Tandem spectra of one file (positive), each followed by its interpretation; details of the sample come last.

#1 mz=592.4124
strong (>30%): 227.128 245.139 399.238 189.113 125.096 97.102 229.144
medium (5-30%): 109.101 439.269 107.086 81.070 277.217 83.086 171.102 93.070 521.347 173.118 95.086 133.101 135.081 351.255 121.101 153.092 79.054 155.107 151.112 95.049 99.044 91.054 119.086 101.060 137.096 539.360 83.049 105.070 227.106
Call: Small ions: 173.118 C9H17O3+, 171.102 C9H15O3+, 153.092 C9H13O2+, 151.112 C10H15O+, 137.096 C9H13O+, 135.081 C9H11O+, 133.101 C10H13+, 121.101 C9H13+, 119.086 C9H11+, 109.101 C8H13+, 107.086 C8H11+, 105.070 C8H9+, 101.060 C5H9O2+, 99.044 C5H7O2+, 97.102 C7H13+, 95.086 C7H11+, 95.049 C6H7O+, 93.070 C7H9+, 91.054 C7H7+, 83.086 C6H11+, 83.049 C5H7O+, 81.070 C6H9+, 79.054 C6H7+. Retention time: 4.8 min.

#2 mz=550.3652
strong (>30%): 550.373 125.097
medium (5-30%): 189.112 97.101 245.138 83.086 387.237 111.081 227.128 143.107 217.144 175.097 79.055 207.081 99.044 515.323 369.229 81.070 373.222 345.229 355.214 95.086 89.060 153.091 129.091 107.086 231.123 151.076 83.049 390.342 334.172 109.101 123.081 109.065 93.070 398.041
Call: Small ions: 143.107 C8H15O2+, 129.091 C7H13O2+, 123.081 C8H11O+, 111.081 C7H11O+, 109.101 C8H13+, 109.065 C7H9O+, 107.086 C8H11+, 99.044 C5H7O2+, 97.101 C7H13+, 95.086 C7H11+, 93.070 C7H9+, 89.060 C4H9O2+, 83.086 C6H11+, 83.049 C5H7O+, 81.070 C6H9+, 79.055 C6H7+. Retention time: 4.8 min.

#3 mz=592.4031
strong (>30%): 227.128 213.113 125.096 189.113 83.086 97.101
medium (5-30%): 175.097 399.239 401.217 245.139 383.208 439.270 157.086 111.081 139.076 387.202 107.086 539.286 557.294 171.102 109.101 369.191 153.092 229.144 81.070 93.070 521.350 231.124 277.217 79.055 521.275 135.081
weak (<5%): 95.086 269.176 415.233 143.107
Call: Small ions: 171.102 C9H15O3+, 157.086 C8H13O3+, 153.092 C9H13O2+, 135.081 C9H11O+, 111.081 C7H11O+, 109.101 C8H13+, 107.086 C8H11+, 97.101 C7H13+, 93.070 C7H9+, 83.086 C6H11+, 81.070 C6H9+, 79.055 C6H7+. Retention time: 4.8 min.

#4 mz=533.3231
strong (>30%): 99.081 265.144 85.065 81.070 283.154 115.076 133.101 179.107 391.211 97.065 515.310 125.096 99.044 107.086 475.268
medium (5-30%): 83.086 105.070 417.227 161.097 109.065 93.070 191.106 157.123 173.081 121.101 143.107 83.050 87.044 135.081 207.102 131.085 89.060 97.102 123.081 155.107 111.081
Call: Small ions: 173.081 C8H13O4+, 157.123 C9H17O2+, 155.107 C9H15O2+, 143.107 C8H15O2+, 135.081 C9H11O+, 133.101 C10H13+, 123.081 C8H11O+, 121.101 C9H13+, 115.076 C6H11O2+, 111.081 C7H11O+, 109.065 C7H9O+, 107.086 C8H11+, 105.070 C8H9+, 99.081 C6H11O+, 99.044 C5H7O2+, 97.102 C7H13+, 97.065 C6H9O+, 93.070 C7H9+, 89.060 C4H9O2+, 87.044 C4H7O2+, 85.065 C5H9O+, 83.086 C6H11+, 83.050 C5H7O+, 81.070 C6H9+. Retention time: 4.9 min.

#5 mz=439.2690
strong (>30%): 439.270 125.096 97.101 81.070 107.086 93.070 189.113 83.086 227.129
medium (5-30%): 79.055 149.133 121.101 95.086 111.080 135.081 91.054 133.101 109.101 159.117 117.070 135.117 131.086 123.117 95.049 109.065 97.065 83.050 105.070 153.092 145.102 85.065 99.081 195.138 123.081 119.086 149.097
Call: Best ion formula, uncertain: C24H39O7+. Retention time: 4.9 min.
Peak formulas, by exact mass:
  439.270 precursor
  227.129 C12H19O4+
  195.138 C12H19O2+
  189.113 C9H17O4+
  159.117 C12H15+
  153.092 C9H13O2+
  149.133 C11H17+
  149.097 C10H13O+
  145.102 C11H13+
  135.117 C10H15+
  135.081 C9H11O+
  133.101 C10H13+
  131.086 C10H11+
  123.117 C9H15+
  123.081 C8H11O+
  121.101 C9H13+
  119.086 C9H11+
  117.070 C9H9+
  111.080 C7H11O+
  109.101 C8H13+
  109.065 C7H9O+
  107.086 C8H11+
  105.070 C8H9+
  99.081 C6H11O+
  97.101 C7H13+
  97.065 C6H9O+
  95.086 C7H11+
  95.049 C6H7O+
  93.070 C7H9+
  91.054 C7H7+
  85.065 C5H9O+
  83.086 C6H11+
  83.050 C5H7O+
  81.070 C6H9+
  79.055 C6H7+

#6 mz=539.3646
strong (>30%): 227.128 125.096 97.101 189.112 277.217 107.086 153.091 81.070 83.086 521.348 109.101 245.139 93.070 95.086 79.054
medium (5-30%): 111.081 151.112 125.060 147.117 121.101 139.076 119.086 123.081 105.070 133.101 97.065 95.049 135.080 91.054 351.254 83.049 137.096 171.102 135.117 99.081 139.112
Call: Small ions: 171.102 C9H15O3+, 151.112 C10H15O+, 147.117 C11H15+, 139.112 C9H15O+, 137.096 C9H13O+, 135.117 C10H15+, 135.080 C9H11O+, 133.101 C10H13+, 125.060 C7H9O2+, 123.081 C8H11O+, 121.101 C9H13+, 119.086 C9H11+, 111.081 C7H11O+, 109.101 C8H13+, 107.086 C8H11+, 105.070 C8H9+, 99.081 C6H11O+, 97.101 C7H13+, 97.065 C6H9O+, 95.086 C7H11+, 95.049 C6H7O+, 93.070 C7H9+, 91.054 C7H7+, 83.086 C6H11+, 83.049 C5H7O+, 81.070 C6H9+, 79.054 C6H7+. Candidate ion formulas, none certain: C27H57O6P2+ (95% of fragment height). Retention time: 4.9 min.

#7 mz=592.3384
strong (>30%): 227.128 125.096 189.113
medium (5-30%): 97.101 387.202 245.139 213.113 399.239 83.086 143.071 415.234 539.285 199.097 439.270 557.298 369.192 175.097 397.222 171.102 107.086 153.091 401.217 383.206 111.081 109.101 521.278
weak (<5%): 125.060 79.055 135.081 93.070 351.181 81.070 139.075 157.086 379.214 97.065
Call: Small ions: 171.102 C9H15O3+, 143.071 C7H11O3+, 111.081 C7H11O+, 109.101 C8H13+, 107.086 C8H11+, 97.101 C7H13+, 83.086 C6H11+. Candidate ion formulas, none certain: C30H52NNaO7P+ (92% of fragment height). Retention time: 4.9 min.

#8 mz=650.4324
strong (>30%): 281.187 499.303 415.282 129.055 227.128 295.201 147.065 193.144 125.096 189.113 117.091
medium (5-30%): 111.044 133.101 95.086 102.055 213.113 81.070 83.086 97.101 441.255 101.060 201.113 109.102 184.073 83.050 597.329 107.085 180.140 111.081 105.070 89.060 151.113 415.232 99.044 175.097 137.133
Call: Small ions: 151.113 C10H15O+, 137.133 C10H17+, 133.101 C10H13+, 129.055 C6H9O3+, 111.081 C7H11O+, 111.044 C6H7O2+, 109.102 C8H13+, 107.085 C8H11+, 105.070 C8H9+, 102.055 C4H8NO2+, 101.060 C5H9O2+, 99.044 C5H7O2+, 97.101 C7H13+, 95.086 C7H11+, 89.060 C4H9O2+, 83.086 C6H11+, 83.050 C5H7O+, 81.070 C6H9+. Retention time: 4.9 min.

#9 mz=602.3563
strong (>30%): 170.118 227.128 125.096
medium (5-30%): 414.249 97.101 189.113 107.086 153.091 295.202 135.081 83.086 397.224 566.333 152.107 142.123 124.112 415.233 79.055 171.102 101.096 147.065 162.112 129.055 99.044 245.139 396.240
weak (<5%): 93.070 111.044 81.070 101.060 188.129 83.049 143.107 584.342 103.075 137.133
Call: Best ion formula, uncertain: C30H52NO11+. Retention time: 4.9 min.
Peak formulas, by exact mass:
  566.333 C30H48NO9+ loss of 2 H2O
  415.233 C21H35O8+
  414.249 C21H36NO7+
  397.224 C21H33O7+
  396.240 C21H34NO6+
  245.139 C12H21O5+
  227.128 C12H19O4+
  189.113 C9H17O4+
  188.129 C9H18NO3+
  171.102 C9H15O3+
  170.118 C9H16NO2+
  162.112 C7H16NO3+
  153.091 C9H13O2+
  152.107 C9H14NO+
  147.065 C6H11O4+
  142.123 C8H16NO+
  135.081 C9H11O+
  129.055 C6H9O3+
  124.112 C8H14N+
  111.044 C6H7O2+
  107.086 C8H11+
  101.096 C6H13O+
  101.060 C5H9O2+
  99.044 C5H7O2+
  97.101 C7H13+
  93.070 C7H9+
  83.086 C6H11+
  83.049 C5H7O+
  81.070 C6H9+
  79.055 C6H7+

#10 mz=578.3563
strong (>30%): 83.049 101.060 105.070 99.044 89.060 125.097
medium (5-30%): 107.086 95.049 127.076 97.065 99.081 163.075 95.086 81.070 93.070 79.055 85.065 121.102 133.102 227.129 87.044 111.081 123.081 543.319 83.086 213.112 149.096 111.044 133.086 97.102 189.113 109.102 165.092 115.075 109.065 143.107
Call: Best ion formula, uncertain: C28H52NO11+. Retention time: 4.9 min.
Peak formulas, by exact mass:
  543.319 C28H47O10+ loss of H2O + NH3
  227.129 C12H19O4+
  213.112 C11H17O4+
  189.113 C9H17O4+
  165.092 C10H13O2+
  163.075 C10H11O2+
  149.096 C10H13O+
  143.107 C8H15O2+
  133.102 C10H13+
  133.086 C6H13O3+
  127.076 C7H11O2+
  123.081 C8H11O+
  121.102 C9H13+
  115.075 C6H11O2+
  111.081 C7H11O+
  111.044 C6H7O2+
  109.102 C8H13+
  109.065 C7H9O+
  107.086 C8H11+
  105.070 C8H9+
  101.060 C5H9O2+
  99.081 C6H11O+
  99.044 C5H7O2+
  97.102 C7H13+
  97.065 C6H9O+
  95.086 C7H11+
  95.049 C6H7O+
  93.070 C7H9+
  89.060 C4H9O2+
  87.044 C4H7O2+
  85.065 C5H9O+
  83.086 C6H11+
  83.049 C5H7O+
  81.070 C6H9+
  79.055 C6H7+

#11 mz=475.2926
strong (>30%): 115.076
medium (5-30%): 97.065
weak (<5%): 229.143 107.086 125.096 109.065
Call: [M+H]+ of C24H42O9, probably CC1OC(OC2CCC(OC3CCC(OC4CCC(O)OC4C)OC3C)OC2C)CCC1O. Retention time: 4.9 min.
Possible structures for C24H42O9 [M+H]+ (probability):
  CC1OC(OC2CCC(OC3CCC(OC4CCC(O)OC4C)OC3C)OC2C)CCC1O: 0.72
  other: 0.28
Peak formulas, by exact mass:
  229.143 C12H21O4+
  115.076 C6H11O2+
  97.065 C6H9O+

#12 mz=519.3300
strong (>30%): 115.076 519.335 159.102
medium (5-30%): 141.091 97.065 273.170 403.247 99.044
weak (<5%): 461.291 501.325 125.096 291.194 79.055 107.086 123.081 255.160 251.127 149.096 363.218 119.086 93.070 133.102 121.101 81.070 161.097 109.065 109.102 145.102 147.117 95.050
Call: Small ions: 159.102 C8H15O3+, 141.091 C8H13O2+, 115.076 C6H11O2+, 99.044 C5H7O2+, 97.065 C6H9O+. Retention time: 4.9 min.

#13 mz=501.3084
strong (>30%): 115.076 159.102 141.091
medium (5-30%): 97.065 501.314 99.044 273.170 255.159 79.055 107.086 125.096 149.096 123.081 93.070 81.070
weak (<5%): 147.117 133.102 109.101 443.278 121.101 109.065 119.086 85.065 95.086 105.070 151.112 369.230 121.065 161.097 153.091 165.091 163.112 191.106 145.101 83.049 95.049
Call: Small ions: 159.102 C8H15O3+, 141.091 C8H13O2+, 123.081 C8H11O+, 115.076 C6H11O2+, 107.086 C8H11+, 99.044 C5H7O2+, 97.065 C6H9O+, 93.070 C7H9+, 81.070 C6H9+, 79.055 C6H7+. Candidate ion formulas, none certain: C27H41N4O5+ (100% of fragment height); C26H45O9+ (97% of fragment height). Retention time: 4.9 min.

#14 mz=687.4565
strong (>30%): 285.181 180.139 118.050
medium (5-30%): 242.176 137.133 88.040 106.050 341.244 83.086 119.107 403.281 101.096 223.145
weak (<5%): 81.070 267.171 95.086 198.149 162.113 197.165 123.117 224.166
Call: Ion C34H63N4O10+, likely [M+H]+ of C34H62N4O10; structure open. Class: Carboxylic acids and derivatives. Retention time: 4.9 min.
Possible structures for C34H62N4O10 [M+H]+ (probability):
  CC1(C)CC(NC(=O)OCCCCCCOC(=O)NC2CC(C)(C)CC(C)(CNC(=O)OCCO)C2)CC(C)(CNC(=O)OCCO)C1 (in silico): 0.15
  CC1(C)CC(NC(=O)OCCO)CC(C)(CNC(=O)OCCCCCCOC(=O)NCC2(C)CC(NC(=O)OCCO)CC(C)(C)C2)C1 (in silico): 0.03
  other: 0.82
Peak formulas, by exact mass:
  403.281 C20H39N2O6+
  341.244 C18H33N2O4+
  285.181 C14H25N2O4+
  242.176 C13H24NO3+
  223.145 C12H19N2O2+
  180.139 C11H18NO+
  137.133 C10H17+
  119.107 C6H15O2+
  118.050 C4H8NO3+
  106.050 C3H8NO3+
  101.096 C6H13O+
  88.040 C3H6NO2+
  83.086 C6H11+
  81.070 C6H9+

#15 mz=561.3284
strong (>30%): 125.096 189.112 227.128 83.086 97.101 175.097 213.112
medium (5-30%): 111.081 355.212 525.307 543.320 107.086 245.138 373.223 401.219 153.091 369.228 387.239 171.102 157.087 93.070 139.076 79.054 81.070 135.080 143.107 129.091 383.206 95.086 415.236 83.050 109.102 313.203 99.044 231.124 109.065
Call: Best ion formula, uncertain: C28H49O11+. Retention time: 5.0 min.
Peak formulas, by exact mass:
  525.307 C28H45O9+ loss of 2 H2O
  401.219 C20H33O8+
  387.239 C20H35O7+
  383.206 C20H31O7+
  373.223 C19H33O7+
  369.228 C20H33O6+
  355.212 C19H31O6+
  245.138 C12H21O5+
  231.124 C11H19O5+
  227.128 C12H19O4+
  213.112 C11H17O4+
  189.112 C9H17O4+
  175.097 C8H15O4+
  171.102 C9H15O3+
  157.087 C8H13O3+
  153.091 C9H13O2+
  143.107 C8H15O2+
  139.076 C8H11O2+
  135.080 C9H11O+
  129.091 C7H13O2+
  111.081 C7H11O+
  109.102 C8H13+
  109.065 C7H9O+
  107.086 C8H11+
  99.044 C5H7O2+
  97.101 C7H13+
  95.086 C7H11+
  93.070 C7H9+
  83.086 C6H11+
  83.050 C5H7O+
  81.070 C6H9+
  79.054 C6H7+

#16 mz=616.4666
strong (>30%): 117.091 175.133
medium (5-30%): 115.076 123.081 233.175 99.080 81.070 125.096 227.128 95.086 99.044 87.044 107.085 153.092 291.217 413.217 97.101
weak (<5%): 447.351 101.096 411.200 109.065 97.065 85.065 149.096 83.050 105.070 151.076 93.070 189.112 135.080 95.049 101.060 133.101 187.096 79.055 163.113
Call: Tentatively PPG (10), CC(O)COC(C)COC(C)COC(C)COC(C)COC(C)COC(C)COC(C)COC(C)COC(C)CO (C30H62O11, [M+NH4]+). Retention time: 5.0 min.
Possible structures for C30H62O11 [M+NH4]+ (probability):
  PPG (10), CC(O)COC(C)COC(C)COC(C)COC(C)COC(C)COC(C)COC(C)COC(C)COC(C)CO: 0.69
  CC(O)COC(C)COC(C)COC(C)COC(C)COCC(C)OCC(C)OCC(C)OCC(C)OCC(C)O: 0.07
  other: 0.24
Peak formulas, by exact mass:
  291.217 C15H31O5+
  233.175 C12H25O4+
  227.128 C12H19O4+
  175.133 C9H19O3+
  153.092 C9H13O2+
  149.096 C10H13O+
  123.081 C8H11O+
  117.091 C6H13O2+
  115.076 C6H11O2+
  109.065 C7H9O+
  107.085 C8H11+
  105.070 C8H9+
  101.096 C6H13O+
  99.080 C6H11O+
  99.044 C5H7O2+
  97.101 C7H13+
  97.065 C6H9O+
  95.086 C7H11+
  87.044 C4H7O2+
  85.065 C5H9O+
  83.050 C5H7O+
  81.070 C6H9+

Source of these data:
Organism listed for the study: Homo sapiens
Mass spectrometer: Q Exactive
Setting: house
Extract: ethanol
Material: surface swab
Title: Homechem LCMS data
MassIVE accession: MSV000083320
